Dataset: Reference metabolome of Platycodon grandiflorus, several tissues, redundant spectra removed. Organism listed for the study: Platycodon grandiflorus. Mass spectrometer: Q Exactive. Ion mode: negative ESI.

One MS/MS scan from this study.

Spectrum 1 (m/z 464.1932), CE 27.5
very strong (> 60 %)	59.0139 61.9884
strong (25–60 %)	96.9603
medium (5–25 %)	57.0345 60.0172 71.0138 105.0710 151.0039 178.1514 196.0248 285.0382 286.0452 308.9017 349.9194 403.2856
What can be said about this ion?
Tentative composition C23H30NO9-.
Annotated peaks: 196.0248: C8H6NO5-; 105.0710: C8H9-; 71.0138: C3H3O2-; 59.0139: C2H3O2-; 57.0345: C3H5O-
